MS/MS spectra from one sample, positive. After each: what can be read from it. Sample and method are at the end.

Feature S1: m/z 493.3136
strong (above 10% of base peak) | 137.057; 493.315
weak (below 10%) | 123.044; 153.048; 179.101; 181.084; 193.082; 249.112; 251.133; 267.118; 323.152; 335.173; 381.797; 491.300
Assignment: Best ion formula, uncertain: C26H46NaO7+. A better scan would help confirm this. RT 637 s.
Peak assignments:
m/z 137.057 C6H10NaO2+
m/z 193.082 C9H14NaO3+
m/z 249.112 C14H17O4+
m/z 493.315 precursor

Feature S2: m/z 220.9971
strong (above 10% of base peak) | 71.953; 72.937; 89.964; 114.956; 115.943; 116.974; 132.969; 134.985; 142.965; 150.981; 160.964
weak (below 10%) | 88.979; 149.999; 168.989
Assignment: Reads as inorganic or metal-containing ion. RT 738 s.

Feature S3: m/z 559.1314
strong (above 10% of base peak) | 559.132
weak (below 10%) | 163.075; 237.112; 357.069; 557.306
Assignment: Reads as siloxane background ion. A better scan would help confirm this. RT 495 s.

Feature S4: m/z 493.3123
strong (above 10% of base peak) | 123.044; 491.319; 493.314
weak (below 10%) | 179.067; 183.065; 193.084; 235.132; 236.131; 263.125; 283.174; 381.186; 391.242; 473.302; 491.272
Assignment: Best ion formula, uncertain: C26H46NaO7+. A better scan would help confirm this. RT 706 s.
Peak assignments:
m/z 179.067 C8H12NaO3+
m/z 183.065 C9H11O4+
m/z 235.132 C14H19O3+
m/z 283.174 C12H27O7+
m/z 381.186 C18H30NaO7+
m/z 391.242 C21H36NaO5+
m/z 493.314 precursor

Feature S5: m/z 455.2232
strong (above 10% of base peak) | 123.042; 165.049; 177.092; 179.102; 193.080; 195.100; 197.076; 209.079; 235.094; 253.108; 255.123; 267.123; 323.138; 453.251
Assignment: Best ion formula, uncertain: C23H31N6O2S+. A better scan would help confirm this. RT 668 s.
Peak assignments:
m/z 165.049 C8H9N2S+
m/z 179.102 C7H11N6+
m/z 193.080 C10H13N2S+
m/z 253.108 C14H13N4O+
m/z 255.123 C14H15N4O+
m/z 267.123 C15H15N4O+

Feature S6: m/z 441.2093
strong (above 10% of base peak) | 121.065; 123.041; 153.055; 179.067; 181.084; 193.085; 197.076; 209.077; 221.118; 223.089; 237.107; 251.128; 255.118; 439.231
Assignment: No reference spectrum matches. No formula scored well. Low-mass fragments fit 121.065 C8H9O+. RT 608 s.

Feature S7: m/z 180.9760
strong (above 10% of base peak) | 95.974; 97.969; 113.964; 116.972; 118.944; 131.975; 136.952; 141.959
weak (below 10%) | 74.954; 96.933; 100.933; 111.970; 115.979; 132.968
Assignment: Reads as inorganic or metal-containing ion. RT 732 s.

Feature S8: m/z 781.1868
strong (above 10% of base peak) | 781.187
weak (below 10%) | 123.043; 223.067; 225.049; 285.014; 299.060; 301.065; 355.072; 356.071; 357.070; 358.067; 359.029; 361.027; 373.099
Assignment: Reads as siloxane background ion. A better scan would help confirm this. RT 584 s.

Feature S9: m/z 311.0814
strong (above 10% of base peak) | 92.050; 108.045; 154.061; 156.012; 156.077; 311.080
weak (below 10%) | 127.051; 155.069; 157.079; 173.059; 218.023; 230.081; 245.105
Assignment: [M+H]+ of C12H14N4O4S, probably Sulfadimethoxine, COc1cc(NS(=O)(=O)c2ccc(N)cc2)nc(OC)n1. RT 228 s.
Structure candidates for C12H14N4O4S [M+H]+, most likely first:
Sulfadimethoxine, COc1cc(NS(=O)(=O)c2ccc(N)cc2)nc(OC)n1: 79%
sulphamoprine, COc1cc(OC)nc(NS(=O)(=O)c2ccc(N)cc2)n1: 9%
Sulfadoxine, COc1ncnc(NS(=O)(=O)c2ccc(N)cc2)c1OC: 5%
something else: 7%
Peak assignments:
m/z 92.050 C6H6N+
m/z 108.045 C6H6NO+
m/z 127.051 C5H7N2O2+
m/z 154.061 C6H8N3O2+
m/z 155.069 C8H11O3+
m/z 156.012 C6H6NO2S+
m/z 156.077 C6H10N3O2+
m/z 218.023 C6H8N3O4S+ (C6H7N lost)
m/z 311.080 precursor

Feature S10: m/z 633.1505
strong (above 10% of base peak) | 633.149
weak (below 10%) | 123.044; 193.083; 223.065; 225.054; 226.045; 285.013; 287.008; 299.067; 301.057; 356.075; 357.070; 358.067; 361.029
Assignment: Reads as siloxane background ion. A better scan would help confirm this. RT 530 s.

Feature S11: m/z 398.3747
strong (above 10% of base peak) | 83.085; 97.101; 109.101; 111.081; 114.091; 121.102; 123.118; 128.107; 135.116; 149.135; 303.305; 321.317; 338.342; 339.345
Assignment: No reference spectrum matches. No formula scored well. Low-mass fragments fit 135.116 C10H15+, 123.118 C9H15+, 121.102 C9H13+, 109.101 C8H13+, 97.101 C7H13+, 83.085 C6H11+. RT 548 s.

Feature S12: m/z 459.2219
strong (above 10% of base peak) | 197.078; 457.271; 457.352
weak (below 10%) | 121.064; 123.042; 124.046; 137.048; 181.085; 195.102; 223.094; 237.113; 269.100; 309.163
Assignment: Likely magnesium adduct ion: MgC16H38N3O8Cl+. A better scan would help confirm this. RT 668 s.

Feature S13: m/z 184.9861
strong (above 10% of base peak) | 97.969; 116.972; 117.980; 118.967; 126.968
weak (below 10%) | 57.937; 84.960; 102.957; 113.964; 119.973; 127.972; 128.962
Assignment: Reads as inorganic or metal-containing ion. RT 732 s.

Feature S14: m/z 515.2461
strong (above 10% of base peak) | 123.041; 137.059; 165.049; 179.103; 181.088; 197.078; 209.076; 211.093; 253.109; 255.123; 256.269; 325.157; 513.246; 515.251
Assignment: Best ion formula, uncertain: C21H35N6O9+. The call may need more than this one scan. RT 642 s.
Peak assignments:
m/z 137.059 C8H9O2+
m/z 165.049 C4H9N2O5+
m/z 325.157 C12H25N2O8+

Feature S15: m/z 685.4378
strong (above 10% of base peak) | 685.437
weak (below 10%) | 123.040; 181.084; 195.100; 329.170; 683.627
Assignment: Best ion formula, uncertain: C42H63NaO4P+. Another ion of the same compound would help confirm this. RT 653 s.

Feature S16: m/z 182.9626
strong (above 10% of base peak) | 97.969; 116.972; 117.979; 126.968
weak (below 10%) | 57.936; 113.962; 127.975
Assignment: Reads as inorganic or metal-containing ion. RT 730 s.

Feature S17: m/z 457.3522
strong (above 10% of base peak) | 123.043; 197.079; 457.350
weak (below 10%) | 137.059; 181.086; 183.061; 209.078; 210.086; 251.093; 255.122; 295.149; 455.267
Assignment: Best ion formula, uncertain: C26H49O6+. A better scan would help confirm this. RT 699 s.
Structure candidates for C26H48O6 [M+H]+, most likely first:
2-acetyl-2-hydroxy-3,3-bis(8-methylnonyl)butanedioic acid, CC(=O)C(O)(C(=O)O)C(CCCCCCCC(C)C)(CCCCCCCC(C)C)C(=O)O: 10%
8-hexadecanoyloxy-6-hydroxy-7,7-dimethyl-5-oxooctanoic acid, CCCCCCCCCCCCCCCC(=O)OCC(C)(C)C(O)C(=O)CCCC(=O)O: 3%
something else: 87%
Peak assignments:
m/z 137.059 C8H9O2+
m/z 457.350 precursor

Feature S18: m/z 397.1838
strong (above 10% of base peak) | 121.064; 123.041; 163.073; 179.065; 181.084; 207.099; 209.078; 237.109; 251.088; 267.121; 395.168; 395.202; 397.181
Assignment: Best ion formula, uncertain: C18H30NaO8+. A better scan would help confirm this. RT 645 s.
Peak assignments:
m/z 121.064 C8H9O+
m/z 163.073 C8H12NaO2+
m/z 251.088 C11H16NaO5+
m/z 397.181 precursor

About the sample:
Acquired on: maXis
Study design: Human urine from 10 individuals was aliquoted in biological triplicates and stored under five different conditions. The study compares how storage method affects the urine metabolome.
Run type: blank
Title: Urine Storage Study 5.16.22
MassIVE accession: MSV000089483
